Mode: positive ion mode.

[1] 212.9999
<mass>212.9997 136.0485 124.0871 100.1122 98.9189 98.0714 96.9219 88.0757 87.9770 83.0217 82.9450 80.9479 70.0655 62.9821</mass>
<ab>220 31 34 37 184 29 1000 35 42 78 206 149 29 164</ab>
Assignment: Reads as inorganic or metal-containing ion. Retention 17 s.

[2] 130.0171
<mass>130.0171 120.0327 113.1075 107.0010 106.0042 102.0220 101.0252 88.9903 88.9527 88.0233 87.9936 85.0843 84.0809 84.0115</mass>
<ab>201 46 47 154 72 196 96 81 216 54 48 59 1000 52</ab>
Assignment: Losses from the precursor: CO to 102.0220. Retention 13 s.

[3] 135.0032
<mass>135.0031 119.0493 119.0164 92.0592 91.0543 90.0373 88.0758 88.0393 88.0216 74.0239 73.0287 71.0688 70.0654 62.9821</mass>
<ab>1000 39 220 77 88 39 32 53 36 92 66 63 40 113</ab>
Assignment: Not annotated. Retention 17 s.

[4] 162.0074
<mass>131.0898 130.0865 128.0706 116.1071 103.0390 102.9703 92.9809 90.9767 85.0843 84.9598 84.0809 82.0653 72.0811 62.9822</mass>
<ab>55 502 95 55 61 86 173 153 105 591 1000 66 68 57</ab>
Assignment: Probably not a sample metabolite as such: calcium adduct ion, CaC3H8NO4+. Retention 13 s.

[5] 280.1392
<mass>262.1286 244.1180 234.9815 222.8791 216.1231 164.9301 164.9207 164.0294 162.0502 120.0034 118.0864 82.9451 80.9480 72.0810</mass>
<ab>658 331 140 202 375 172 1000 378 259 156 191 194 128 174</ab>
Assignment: Ion C11H22NO7+, likely [M+H]+ of C11H21NO7; structure open. Much of the strong signal is not assigned to this ion. Retention 17 s.

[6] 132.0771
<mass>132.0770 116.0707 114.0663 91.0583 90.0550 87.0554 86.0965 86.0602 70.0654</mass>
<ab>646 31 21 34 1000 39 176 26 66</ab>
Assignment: [M+H]+ of C4H9N3O2, probably Creatine, CN(CC(=O)O)C(=N)N. Class: Carboxylic acids and derivatives. Retention 17 s.
Peaks: 132.0770: precursor; 90.0550: C3H8NO2+
Chance of each structure for C4H9N3O2 [M+H]+: Creatine, CN(CC(=O)O)C(=N)N: 0.89; other: 0.11

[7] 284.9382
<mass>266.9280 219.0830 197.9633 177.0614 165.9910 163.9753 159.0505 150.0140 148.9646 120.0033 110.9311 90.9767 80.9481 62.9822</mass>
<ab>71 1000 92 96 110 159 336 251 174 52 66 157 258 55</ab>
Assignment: Reads as inorganic or metal-containing ion. This scan alone may not settle the call. Retention 13 s.

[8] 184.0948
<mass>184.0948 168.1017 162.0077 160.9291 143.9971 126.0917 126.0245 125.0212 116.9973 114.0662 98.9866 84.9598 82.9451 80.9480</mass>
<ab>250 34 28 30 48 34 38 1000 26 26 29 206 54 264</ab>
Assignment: [M+Na]+ of C7H15NO3; a weak lead is Carnitine, C[N+](C)(C)CC(O)CC(=O)O or something close to it. This scan alone may not settle the call. Retention 14 s.
Peaks: 184.0948: precursor; 125.0212: C4H6NaO3+
Chance of each structure for C7H16NO3 [M+Na]+: Carnitine, C[N+](C)(C)CC(O)CC(=O)O: 0.36; other: 0.64

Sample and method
Organism: Homo sapiens
MS platform: Q Exactive
Study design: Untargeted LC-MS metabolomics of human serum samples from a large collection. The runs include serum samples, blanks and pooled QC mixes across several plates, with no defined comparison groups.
This injection: material: serum
Project: U19 T1000 Serum Untargeted Metabolomics
